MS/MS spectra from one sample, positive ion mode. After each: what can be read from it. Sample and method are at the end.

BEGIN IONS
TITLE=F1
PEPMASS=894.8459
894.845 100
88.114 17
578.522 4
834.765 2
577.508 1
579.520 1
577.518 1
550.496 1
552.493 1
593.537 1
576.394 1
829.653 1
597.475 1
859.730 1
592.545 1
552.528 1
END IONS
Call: The ion is C56H112NO6+. A better scan would help confirm this. Retention 634 s.

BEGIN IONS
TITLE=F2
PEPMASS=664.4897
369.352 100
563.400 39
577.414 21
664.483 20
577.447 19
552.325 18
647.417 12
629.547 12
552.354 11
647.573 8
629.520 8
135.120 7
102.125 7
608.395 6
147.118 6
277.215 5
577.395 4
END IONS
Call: Small ions: 147.118 C11H15+. Ranked ion formulas (unconfirmed): C35H71NO8P+, score 0.30. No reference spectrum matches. Retention 643 s.

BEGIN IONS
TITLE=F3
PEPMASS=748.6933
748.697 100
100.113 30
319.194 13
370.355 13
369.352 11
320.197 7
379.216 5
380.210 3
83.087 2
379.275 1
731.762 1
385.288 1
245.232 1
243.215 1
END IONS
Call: Best ion formula, uncertain: C51H90NO2+. (p = 0.43). Retention 644 s.
Peak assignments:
  m/z 83.087 C6H11+
  m/z 369.352 C27H45+
  m/z 748.697 C51H90NO2+ (precursor)

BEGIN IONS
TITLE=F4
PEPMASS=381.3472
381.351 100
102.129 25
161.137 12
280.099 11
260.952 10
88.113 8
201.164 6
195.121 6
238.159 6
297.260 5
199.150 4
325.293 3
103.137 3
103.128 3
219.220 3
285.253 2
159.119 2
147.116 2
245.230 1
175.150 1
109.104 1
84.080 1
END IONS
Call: Small ions: 102.129 C6H16N+, 88.113 C5H14N+. No formula scored well. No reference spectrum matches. Retention 653 s.

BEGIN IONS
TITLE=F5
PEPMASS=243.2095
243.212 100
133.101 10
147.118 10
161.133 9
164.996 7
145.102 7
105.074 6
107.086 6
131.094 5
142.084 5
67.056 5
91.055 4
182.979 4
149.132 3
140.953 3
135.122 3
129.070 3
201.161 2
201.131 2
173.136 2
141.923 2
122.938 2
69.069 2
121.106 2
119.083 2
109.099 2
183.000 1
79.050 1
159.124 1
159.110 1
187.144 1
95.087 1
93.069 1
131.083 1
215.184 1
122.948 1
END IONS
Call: Best ion formula, uncertain: C18H27+. Retention 655 s.

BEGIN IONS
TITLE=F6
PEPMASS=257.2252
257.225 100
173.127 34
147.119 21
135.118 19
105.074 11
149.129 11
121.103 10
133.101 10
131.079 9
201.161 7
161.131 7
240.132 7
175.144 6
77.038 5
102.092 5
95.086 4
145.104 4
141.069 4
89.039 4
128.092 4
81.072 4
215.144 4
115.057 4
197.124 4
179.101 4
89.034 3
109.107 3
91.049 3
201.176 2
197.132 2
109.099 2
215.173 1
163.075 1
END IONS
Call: Small ions: 135.118 C10H15+, 133.101 C10H13+, 102.092 C5H12NO+, 95.086 C7H11+, 89.039 C7H5+. No formula scored well. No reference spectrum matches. Retention 656 s.

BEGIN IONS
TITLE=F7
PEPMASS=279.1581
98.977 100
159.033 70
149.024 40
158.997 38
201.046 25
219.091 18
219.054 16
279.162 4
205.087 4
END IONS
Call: Reads as calcium adduct ion (CaC10H27N2O4+). (p = 0.73). Retention 666 s.

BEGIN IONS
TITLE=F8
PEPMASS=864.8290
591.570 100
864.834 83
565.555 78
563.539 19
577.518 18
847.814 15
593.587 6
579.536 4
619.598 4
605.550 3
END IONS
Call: Best ion formula, uncertain: C55H110NO5+. Retention 671 s.
Peak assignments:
  m/z 563.539 C37H71O3+
  m/z 565.555 C37H73O3+
  m/z 591.570 C39H75O3+
  m/z 593.587 C39H77O3+
  m/z 847.814 C55H107O5+ loss of NH3
  m/z 864.834 C55H110NO5+ (precursor)

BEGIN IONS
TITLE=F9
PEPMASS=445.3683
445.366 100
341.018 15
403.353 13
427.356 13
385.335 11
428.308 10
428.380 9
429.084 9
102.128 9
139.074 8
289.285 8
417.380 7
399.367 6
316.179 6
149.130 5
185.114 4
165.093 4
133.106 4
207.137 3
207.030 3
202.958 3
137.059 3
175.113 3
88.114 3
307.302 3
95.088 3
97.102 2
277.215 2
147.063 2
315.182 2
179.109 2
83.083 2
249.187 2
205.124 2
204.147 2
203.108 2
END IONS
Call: Best ion formula, uncertain: C29H49O3+. The call may need more than this one scan. Retention 681 s.

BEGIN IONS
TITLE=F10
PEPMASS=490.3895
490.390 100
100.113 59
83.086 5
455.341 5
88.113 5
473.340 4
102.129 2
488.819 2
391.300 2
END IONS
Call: C30H52NO4+; most likely C30H51NO4 as [M+H]+. No structure assigned. (p = 0.85). Retention 682 s.
Peak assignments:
  m/z 83.086 C6H11+
  m/z 88.113 C5H14N+
  m/z 100.113 C6H14N+
  m/z 102.129 C6H16N+
  m/z 490.390 C30H52NO4+ (precursor)

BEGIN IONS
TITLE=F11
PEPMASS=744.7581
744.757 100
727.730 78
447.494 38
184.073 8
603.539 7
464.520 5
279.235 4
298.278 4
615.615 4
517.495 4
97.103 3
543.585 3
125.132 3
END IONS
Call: C50H98NO2+; most likely C50H94O2 as [M+NH4]+. No structure assigned. (p = 0.81). Retention 685 s.
Chance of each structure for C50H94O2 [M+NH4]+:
  dotriacontyl (9Z,12Z,15Z)-octadeca-9,12,15-trienoate, CCC=CCC=CCC=CCCCCCCCC(=O)OCCCCCCCCCCCCCCCCCCCCCCCCCCCCCCCC, p=0.28
  CCC=CCC=CCC=CCCCCCCCC(=O)OCCCCCCCCCCCCCCCCCCCCCCCCCCCCC(C)CC, p=0.08
  CCC=CCC=CCC=CCCCCCCCC(=O)OCCCCCCCCCCCCCCCCCCCCCCCCCCCCCC(C)C, p=0.07
  other, p=0.57
Peak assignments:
  m/z 447.494 C32H63+
  m/z 464.520 C32H66N+
  m/z 517.495 C35H65O2+
  m/z 727.730 C50H95O2+ loss of NH3
  m/z 744.757 C50H98NO2+ (precursor)

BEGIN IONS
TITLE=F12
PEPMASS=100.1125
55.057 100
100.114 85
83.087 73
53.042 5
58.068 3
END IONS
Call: The ion is C6H14N+. May be an in-source fragment. Retention 686 s.

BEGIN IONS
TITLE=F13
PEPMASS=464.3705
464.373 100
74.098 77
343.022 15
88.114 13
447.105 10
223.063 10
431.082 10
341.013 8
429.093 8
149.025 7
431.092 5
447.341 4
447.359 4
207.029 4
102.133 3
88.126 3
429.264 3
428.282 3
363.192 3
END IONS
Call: Best ion formula, uncertain: C28H50NO4+. A better scan would help confirm this. Retention 687 s.

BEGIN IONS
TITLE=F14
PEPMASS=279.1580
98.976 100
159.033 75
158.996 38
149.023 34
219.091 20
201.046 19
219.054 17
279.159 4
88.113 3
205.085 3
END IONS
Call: Reads as calcium adduct ion (CaC10H27N2O4+). (p = 0.73). Retention 692 s.

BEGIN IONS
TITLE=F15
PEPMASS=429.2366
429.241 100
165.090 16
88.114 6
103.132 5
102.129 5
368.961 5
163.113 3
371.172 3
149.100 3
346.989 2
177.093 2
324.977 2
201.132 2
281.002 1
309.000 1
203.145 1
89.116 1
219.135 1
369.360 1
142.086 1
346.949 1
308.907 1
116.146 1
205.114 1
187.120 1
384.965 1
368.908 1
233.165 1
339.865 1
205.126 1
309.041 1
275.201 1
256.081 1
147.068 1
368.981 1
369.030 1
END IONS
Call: Small ions: 163.113 C11H15O+, 102.129 C6H16N+. No formula scored well. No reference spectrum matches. Retention 697 s.

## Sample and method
Source: Rattus norvegicus
Run details: method: RP LC-QTOF; material: plasma
Study: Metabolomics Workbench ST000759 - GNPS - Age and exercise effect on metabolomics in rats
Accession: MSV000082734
